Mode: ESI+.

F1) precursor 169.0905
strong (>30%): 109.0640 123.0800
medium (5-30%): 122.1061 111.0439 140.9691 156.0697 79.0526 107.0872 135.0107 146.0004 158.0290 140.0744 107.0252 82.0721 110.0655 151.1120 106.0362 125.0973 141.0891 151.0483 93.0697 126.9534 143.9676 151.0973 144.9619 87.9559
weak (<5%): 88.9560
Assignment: Fragments with one fitting formula: 93.0697 C7H9+. Formula: undetermined. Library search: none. RT 114 s.

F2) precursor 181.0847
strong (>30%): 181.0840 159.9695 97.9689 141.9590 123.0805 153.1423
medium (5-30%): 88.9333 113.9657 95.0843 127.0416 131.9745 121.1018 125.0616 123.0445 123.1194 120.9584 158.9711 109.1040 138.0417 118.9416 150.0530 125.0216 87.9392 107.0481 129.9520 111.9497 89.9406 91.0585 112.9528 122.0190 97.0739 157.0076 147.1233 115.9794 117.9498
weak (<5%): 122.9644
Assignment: Likely inorganic or metal-containing ion. This scan alone may not settle the call. RT 115 s.

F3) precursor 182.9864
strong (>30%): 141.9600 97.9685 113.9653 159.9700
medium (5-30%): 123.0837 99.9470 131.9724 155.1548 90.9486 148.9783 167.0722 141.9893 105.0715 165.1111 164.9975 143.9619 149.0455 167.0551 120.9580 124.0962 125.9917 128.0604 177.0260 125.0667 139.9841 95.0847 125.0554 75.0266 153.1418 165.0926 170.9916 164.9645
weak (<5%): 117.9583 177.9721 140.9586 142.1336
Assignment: Likely inorganic or metal-containing ion. This scan alone may not settle the call. RT 115 s.

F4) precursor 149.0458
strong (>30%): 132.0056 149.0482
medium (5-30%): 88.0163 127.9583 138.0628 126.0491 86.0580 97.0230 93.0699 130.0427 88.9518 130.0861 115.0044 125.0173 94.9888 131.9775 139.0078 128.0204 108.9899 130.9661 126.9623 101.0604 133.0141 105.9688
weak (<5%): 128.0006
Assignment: Fragments with one fitting formula: 101.0604 C5H9O2+. Formula: undetermined. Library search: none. RT 115 s.

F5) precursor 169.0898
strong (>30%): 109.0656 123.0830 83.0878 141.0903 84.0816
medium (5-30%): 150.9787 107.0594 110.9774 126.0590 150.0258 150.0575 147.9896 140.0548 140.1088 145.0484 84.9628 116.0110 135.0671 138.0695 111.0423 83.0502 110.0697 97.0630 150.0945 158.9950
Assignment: Precursor loses CH2O2 to 123.0830. Formula: undetermined. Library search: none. RT 116 s.

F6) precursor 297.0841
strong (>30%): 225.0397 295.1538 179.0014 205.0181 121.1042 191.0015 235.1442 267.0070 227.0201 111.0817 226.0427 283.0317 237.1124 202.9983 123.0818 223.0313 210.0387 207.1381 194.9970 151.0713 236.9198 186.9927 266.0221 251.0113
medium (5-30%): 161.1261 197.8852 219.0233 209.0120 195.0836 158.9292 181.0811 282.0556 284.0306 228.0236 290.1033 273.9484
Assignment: Tentative composition C14H14N2NaO4+. This ion alone may not settle the call. Much of the strong signal is not assigned to this ion. RT 122 s.

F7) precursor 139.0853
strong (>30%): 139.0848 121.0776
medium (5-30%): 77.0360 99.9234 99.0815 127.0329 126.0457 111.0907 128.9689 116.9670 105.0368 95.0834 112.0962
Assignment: Precursor loses CO to 111.0907. Formula: undetermined. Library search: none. RT 123 s.

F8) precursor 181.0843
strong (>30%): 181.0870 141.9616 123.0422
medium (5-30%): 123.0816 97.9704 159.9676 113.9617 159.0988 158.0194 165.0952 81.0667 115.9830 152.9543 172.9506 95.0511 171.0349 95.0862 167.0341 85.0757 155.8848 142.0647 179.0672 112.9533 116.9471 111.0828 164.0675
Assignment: Likely inorganic or metal-containing ion. This scan alone may not settle the call. RT 123 s.

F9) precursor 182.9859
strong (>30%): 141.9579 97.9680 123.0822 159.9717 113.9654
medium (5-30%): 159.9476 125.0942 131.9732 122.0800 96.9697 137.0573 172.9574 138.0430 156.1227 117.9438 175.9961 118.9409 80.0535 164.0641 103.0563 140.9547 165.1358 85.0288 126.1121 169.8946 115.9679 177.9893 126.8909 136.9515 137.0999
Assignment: Likely inorganic or metal-containing ion. This scan alone may not settle the call. RT 123 s.

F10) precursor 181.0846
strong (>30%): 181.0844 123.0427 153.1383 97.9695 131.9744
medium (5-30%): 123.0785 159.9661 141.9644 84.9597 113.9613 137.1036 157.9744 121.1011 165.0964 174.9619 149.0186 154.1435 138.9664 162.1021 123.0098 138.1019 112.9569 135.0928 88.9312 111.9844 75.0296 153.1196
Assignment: Likely inorganic or metal-containing ion. This scan alone may not settle the call. RT 124 s.

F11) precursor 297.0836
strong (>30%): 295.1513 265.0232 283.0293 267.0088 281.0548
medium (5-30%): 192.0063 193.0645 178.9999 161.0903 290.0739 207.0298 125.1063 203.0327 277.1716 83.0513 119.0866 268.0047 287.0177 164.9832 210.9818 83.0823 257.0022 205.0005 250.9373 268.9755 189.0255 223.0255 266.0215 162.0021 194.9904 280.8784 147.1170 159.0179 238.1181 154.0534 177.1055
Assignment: Formula: undetermined. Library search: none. RT 124 s.

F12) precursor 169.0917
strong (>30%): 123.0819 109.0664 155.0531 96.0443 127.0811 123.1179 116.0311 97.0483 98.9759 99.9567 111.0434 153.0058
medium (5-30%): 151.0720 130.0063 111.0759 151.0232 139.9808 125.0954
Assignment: Precursor loses C2H2O to 127.0811. Fragments with one fitting formula: 123.1179 C9H15+. Formula: undetermined. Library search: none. RT 125 s.

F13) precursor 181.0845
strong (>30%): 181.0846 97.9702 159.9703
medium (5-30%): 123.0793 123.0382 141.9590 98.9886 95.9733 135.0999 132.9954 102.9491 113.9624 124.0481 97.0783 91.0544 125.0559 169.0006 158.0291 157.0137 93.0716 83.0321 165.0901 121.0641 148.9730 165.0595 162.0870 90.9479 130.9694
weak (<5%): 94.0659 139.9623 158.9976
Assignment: Likely inorganic or metal-containing ion. This scan alone may not settle the call. RT 125 s.

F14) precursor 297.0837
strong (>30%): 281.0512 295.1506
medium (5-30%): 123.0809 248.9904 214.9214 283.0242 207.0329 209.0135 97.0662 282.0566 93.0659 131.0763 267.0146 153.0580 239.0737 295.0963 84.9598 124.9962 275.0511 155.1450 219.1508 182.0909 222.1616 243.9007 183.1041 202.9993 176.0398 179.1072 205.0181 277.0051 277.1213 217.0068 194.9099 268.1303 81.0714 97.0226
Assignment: [M+Na]+ of C12H13F3N2O2; best candidate, uncertain: Fluzinamide, CNC(=O)N1CC(Oc2cccc(C(F)(F)F)c2)C1. RT 130 s.

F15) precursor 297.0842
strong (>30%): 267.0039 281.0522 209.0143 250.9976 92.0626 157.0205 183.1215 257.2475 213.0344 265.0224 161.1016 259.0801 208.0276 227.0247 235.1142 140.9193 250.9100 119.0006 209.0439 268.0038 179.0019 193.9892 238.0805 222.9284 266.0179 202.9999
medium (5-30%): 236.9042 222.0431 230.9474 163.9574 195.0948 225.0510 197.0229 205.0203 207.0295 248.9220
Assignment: Tentative composition C14H14N2NaO4+. This ion alone may not settle the call. Much of the strong signal is not assigned to this ion. RT 131 s.

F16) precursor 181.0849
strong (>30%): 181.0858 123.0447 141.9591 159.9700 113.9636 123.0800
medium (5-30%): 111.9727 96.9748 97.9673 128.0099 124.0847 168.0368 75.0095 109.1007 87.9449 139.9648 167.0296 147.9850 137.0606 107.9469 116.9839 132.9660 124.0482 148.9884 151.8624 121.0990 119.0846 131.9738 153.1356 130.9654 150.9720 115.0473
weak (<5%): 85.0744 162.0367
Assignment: Fragments with one fitting formula: 123.0447 C7H7O2+, 109.1007 C8H13+. Formula: undetermined. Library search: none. RT 132 s.

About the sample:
Acquired on: maXis
Run type: blank
Method: maXis
Project: UCSF E lenta cultures of 30 isolates
